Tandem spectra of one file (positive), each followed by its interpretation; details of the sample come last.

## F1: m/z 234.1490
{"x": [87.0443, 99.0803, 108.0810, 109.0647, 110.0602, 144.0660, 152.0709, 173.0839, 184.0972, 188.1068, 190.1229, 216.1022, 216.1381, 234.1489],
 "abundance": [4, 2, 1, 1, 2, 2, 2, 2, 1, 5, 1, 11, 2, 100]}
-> Ion formula C14H20NO2+; adduct and structure open. (p = 0.99). Retention time: 2.4 min.
Annotated peaks: 87.0443 C4H7O2+; 99.0803 C6H11O+; 108.0810 C7H10N+; 109.0647 C7H9O+; 110.0602 C6H8NO+; 152.0709 C8H10NO2+; 173.0839 C11H11NO+•; 188.1068 C12H14NO+; 190.1229 C12H16NO+; 216.1381 C14H18NO+; 234.1489 C14H20NO2+ precursor

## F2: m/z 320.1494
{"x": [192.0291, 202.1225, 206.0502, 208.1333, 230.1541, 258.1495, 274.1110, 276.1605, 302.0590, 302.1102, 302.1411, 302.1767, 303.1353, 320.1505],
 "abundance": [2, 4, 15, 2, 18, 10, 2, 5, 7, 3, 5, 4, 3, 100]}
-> Tentative composition C17H22NO5+. (p = 0.80). Retention time: 2.5 min.
Annotated peaks: 192.0291 C9H6NO4+; 202.1225 C13H16NO+; 208.1333 C12H18NO2+; 230.1541 C15H20NO+; 258.1495 C16H20NO2+; 276.1605 C16H22NO3+; 320.1505 C17H22NO5+ precursor

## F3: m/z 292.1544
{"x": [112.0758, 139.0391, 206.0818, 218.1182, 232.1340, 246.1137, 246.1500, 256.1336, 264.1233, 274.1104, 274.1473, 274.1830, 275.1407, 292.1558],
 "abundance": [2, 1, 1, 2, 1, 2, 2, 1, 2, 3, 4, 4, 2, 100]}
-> C16H22NO4+; most likely C16H21NO4 as [M+H]+. No structure assigned. (p = 0.79). Retention time: 2.5 min.
Annotated peaks: 112.0758 C6H10NO+; 139.0391 C7H7O3+; 206.0818 C11H12NO3+; 218.1182 C13H16NO2+; 232.1340 C14H18NO2+; 246.1500 C15H20NO2+; 256.1336 C16H18NO2+; 264.1233 C14H18NO4+; 292.1558 C16H22NO4+ precursor

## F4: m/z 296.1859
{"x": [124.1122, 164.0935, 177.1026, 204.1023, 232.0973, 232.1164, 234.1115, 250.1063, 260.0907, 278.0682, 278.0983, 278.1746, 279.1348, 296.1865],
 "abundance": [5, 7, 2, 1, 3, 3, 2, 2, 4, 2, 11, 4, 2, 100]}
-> Ion formula C16H26NO4+; adduct and structure open. Another ion of the same compound would help confirm this. Retention time: 2.5 min.

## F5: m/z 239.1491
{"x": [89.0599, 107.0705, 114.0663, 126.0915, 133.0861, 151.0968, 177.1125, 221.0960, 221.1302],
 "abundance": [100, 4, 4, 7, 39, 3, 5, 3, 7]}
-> Likely pentaethylene glycol, OCCOCCOCCOCCOCCO (C10H22O6, [M+H]+). Likely class: Organooxygen compounds. (p = 0.82). Retention time: 2.5 min.
Annotated peaks: 89.0599 C4H9O2+ (piece *CCOCCO); 107.0705 C4H11O3+ (piece *OCCOCCO); 133.0861 C6H13O3+ (piece *CCOCCOCCO); 177.1125 C8H17O4+ (piece *CCOCCOCCOCCO)
Candidates for C10H22O6 [M+H]+, with the chance of each: pentaethylene glycol, OCCOCCOCCOCCOCCO (82%); something else (18%)

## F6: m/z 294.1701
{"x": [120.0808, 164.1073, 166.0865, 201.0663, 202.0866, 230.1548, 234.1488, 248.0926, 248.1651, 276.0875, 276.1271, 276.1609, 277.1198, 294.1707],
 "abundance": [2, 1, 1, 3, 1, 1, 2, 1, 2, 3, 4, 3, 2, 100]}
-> Tentative composition C16H24NO4+. Retention time: 2.5 min.

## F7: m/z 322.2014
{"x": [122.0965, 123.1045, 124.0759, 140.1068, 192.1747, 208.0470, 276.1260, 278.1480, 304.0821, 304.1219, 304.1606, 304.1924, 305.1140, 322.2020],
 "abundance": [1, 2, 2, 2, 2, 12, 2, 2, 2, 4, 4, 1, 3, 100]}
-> Tentative composition C18H28NO4+. Retention time: 2.5 min.

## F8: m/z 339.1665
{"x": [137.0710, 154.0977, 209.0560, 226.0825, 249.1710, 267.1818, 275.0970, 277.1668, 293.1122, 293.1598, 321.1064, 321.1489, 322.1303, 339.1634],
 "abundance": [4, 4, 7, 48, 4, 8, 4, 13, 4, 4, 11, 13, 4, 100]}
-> By mass alone: 154.0977 C7H12N3O+, 137.0710 C7H9N2O+. Candidate ion formulas, none certain: C15H23N4O5+ (score 0.42, explains 59%). Retention time: 2.6 min.

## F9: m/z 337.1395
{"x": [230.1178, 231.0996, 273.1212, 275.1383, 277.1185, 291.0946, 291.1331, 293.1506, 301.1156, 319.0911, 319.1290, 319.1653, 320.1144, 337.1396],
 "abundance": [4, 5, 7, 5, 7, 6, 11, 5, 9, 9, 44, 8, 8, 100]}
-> Tentative composition C16H21N2O6+. (p = 0.85). Retention time: 2.6 min.
Annotated peaks: 230.1178 C14H16NO2+; 273.1212 C12H19NO6+•; 275.1383 C15H19N2O3+; 277.1185 C14H17N2O4+; 293.1506 C15H21N2O4+; 319.1290 C16H19N2O5+; 337.1396 C16H21N2O6+ precursor

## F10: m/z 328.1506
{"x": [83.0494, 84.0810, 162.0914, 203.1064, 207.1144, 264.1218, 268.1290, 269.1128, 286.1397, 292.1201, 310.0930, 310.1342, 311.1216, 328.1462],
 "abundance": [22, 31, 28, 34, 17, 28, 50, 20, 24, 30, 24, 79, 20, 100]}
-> Mass differences fit C2H2O to 286.1397, C2H4O2 to 268.1290. By mass alone: 84.0810 C5H10N+, 83.0494 C5H7O+. Possible markers: 84.0810 (lysine or pipecolate immonium). Retention time: 2.6 min.

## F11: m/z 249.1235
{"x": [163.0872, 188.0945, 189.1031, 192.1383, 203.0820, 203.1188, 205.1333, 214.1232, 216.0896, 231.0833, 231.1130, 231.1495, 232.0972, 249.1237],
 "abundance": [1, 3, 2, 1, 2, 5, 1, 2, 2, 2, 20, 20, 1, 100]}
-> Ion formula C13H17N2O3+; adduct and structure open. (p = 0.99). Retention time: 2.6 min.
Annotated peaks: 163.0872 C9H11N2O+; 188.0945 C11H12N2O+•; 189.1031 C11H13N2O+; 203.0820 C11H11N2O2+; 203.1188 C12H15N2O+; 205.1333 C12H17N2O+; 231.1130 C13H15N2O2+; 232.0972 C13H14NO3+; 249.1237 C13H17N2O3+ precursor

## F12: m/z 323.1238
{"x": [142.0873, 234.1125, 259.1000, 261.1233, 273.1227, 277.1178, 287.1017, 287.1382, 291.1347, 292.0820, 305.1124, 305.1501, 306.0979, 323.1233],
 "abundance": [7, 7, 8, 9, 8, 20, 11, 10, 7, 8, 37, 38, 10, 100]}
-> Ion formula C15H19N2O6+; adduct and structure open. (p = 0.99). Retention time: 2.6 min.
Annotated peaks: 142.0873 C7H12NO2+; 234.1125 C13H16NO3+; 261.1233 C14H17N2O3+; 277.1178 C14H17N2O4+; 292.0820 C14H14NO6+; 306.0979 C15H16NO6+; 323.1233 C15H19N2O6+ precursor

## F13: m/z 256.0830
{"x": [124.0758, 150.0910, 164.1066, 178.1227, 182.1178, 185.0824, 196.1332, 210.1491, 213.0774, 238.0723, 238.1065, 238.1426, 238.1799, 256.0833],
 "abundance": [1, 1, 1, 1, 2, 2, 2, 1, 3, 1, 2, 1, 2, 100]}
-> Mass differences fit H2O to 238.0723, HNCO to 213.0774. By mass alone: 150.0910 C9H12NO+, 124.0758 C7H10NO+. Retention time: 2.6 min.

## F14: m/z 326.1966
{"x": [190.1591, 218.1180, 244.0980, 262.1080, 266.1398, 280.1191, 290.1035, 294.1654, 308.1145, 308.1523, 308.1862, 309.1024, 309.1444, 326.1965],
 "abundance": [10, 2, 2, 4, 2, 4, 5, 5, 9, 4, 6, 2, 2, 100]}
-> Reads as calcium adduct ion (CaC11H32N3O5+). (p = 0.65). Retention time: 2.7 min.

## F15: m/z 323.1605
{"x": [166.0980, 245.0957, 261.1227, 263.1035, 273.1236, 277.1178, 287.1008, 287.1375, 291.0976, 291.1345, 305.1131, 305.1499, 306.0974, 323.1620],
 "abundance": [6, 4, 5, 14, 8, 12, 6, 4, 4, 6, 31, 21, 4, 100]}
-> Tentative composition C16H23N2O5+. This scan alone may not settle the call. (p = 0.82). Retention time: 2.7 min.
Annotated peaks: 166.0980 C10H14O2+•; 261.1227 C14H17N2O3+; 263.1035 C13H15N2O4+; 273.1236 C15H17N2O3+; 277.1178 C14H17N2O4+; 291.1345 C15H19N2O4+; 305.1499 C16H21N2O4+; 323.1620 C16H23N2O5+ precursor

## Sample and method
Source given for the study: environmental samples
Acquired on: Q Exactive
Method: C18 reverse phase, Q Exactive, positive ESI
Extract: solid phase extraction (PPL), methanol
Material: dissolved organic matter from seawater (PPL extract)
Data set: Lab ETNP 2017 and 2018
